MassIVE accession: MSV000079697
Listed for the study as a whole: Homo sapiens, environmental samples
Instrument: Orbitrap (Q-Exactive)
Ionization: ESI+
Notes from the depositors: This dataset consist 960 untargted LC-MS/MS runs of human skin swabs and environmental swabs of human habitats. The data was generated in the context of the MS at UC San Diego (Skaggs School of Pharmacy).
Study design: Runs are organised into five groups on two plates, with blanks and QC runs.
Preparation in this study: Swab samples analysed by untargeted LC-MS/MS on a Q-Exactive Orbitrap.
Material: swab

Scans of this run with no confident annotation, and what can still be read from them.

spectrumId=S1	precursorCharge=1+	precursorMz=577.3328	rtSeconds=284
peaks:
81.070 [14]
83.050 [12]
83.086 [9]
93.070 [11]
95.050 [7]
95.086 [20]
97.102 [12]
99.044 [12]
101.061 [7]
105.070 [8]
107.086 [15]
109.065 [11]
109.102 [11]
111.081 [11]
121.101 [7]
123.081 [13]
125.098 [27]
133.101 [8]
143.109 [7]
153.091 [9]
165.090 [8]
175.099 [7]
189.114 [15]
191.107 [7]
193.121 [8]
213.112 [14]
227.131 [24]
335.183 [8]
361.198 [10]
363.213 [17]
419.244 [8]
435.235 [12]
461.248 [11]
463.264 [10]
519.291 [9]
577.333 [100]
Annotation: Tentative composition C30H50NaO9+. Another ion of the same compound would help confirm this.
Peak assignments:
  m/z 577.333 C30H50NaO9+ (precursor)
  m/z 519.291 C27H44NaO8+
  m/z 435.235 C22H36NaO7+
  m/z 419.244 C24H35O6+
  m/z 363.213 C19H32NaO5+
  m/z 361.198 C19H30NaO5+
  m/z 335.183 C17H28NaO5+
  m/z 213.112 C11H17O4+
  m/z 191.107 C12H15O2+
  m/z 165.090 C10H13O2+
  m/z 153.091 C9H13O2+
  m/z 133.101 C10H13+
  m/z 123.081 C8H11O+
  m/z 121.101 C9H13+
  m/z 111.081 C7H11O+
  m/z 109.102 C8H13+
  m/z 109.065 C7H9O+
  m/z 107.086 C8H11+
  m/z 105.070 C8H9+
  m/z 99.044 C5H7O2+
  m/z 97.102 C7H13+
  m/z 95.086 C7H11+
  m/z 95.050 C6H7O+
  m/z 93.070 C7H9+
  m/z 83.086 C6H11+
  m/z 83.050 C5H7O+
  m/z 81.070 C6H9+

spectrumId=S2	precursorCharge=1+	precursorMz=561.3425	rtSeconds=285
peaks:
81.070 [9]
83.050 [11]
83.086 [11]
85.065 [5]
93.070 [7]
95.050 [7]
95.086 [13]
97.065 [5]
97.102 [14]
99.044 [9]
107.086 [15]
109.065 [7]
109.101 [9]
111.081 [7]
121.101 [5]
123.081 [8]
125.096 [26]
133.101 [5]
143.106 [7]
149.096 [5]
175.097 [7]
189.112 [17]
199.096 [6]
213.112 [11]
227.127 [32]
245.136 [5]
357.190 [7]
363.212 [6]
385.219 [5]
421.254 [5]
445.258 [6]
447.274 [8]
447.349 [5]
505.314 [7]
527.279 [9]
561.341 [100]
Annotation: Tentative composition C32H49O8+. Another ion of the same compound would help confirm this.
Peak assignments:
  m/z 561.341 C32H49O8+ (precursor)
  m/z 505.314 C29H45O7+
  m/z 447.274 C26H39O6+
  m/z 445.258 C26H37O6+
  m/z 357.190 C18H29O7+
  m/z 227.127 C12H19O4+
  m/z 213.112 C11H17O4+
  m/z 199.096 C10H15O4+
  m/z 189.112 C9H17O4+
  m/z 175.097 C8H15O4+
  m/z 149.096 C10H13O+
  m/z 143.106 C8H15O2+
  m/z 133.101 C10H13+
  m/z 125.096 C8H13O+
  m/z 123.081 C8H11O+
  m/z 121.101 C9H13+
  m/z 111.081 C7H11O+
  m/z 109.101 C8H13+
  m/z 109.065 C7H9O+
  m/z 107.086 C8H11+
  m/z 99.044 C5H7O2+
  m/z 97.102 C7H13+
  m/z 97.065 C6H9O+
  m/z 95.086 C7H11+
  m/z 95.050 C6H7O+
  m/z 93.070 C7H9+
  m/z 85.065 C5H9O+
  m/z 83.086 C6H11+
  m/z 83.050 C5H7O+
  m/z 81.070 C6H9+

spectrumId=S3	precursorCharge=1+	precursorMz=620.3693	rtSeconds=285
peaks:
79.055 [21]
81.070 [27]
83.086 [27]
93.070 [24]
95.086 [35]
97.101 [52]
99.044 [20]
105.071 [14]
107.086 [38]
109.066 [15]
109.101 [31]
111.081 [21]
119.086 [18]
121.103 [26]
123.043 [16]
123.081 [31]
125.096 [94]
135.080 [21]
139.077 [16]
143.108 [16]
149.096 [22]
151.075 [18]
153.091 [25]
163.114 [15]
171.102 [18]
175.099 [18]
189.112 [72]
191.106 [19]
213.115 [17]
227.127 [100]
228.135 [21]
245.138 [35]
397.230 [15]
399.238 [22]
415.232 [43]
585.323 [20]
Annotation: Tentative composition C36H50N3O6+. Another ion of the same compound would help confirm this.
Peak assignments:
  m/z 245.138 C12H21O5+
  m/z 228.135 C10H18N3O3+
  m/z 227.127 C12H19O4+
  m/z 213.115 C14H15NO+•
  m/z 191.106 C12H15O2+
  m/z 189.112 C9H17O4+
  m/z 175.099 C11H13NO+•
  m/z 171.102 C9H15O3+
  m/z 153.091 C9H13O2+
  m/z 151.075 C9H11O2+
  m/z 149.096 C10H13O+
  m/z 135.080 C9H11O+
  m/z 125.096 C8H13O+
  m/z 123.081 C8H11O+
  m/z 123.043 C7H7O2+
  m/z 119.086 C9H11+
  m/z 111.081 C7H11O+
  m/z 109.101 C8H13+
  m/z 107.086 C8H11+
  m/z 99.044 C5H7O2+
  m/z 97.101 C7H13+
  m/z 95.086 C7H11+
  m/z 93.070 C7H9+
  m/z 83.086 C6H11+
  m/z 81.070 C6H9+
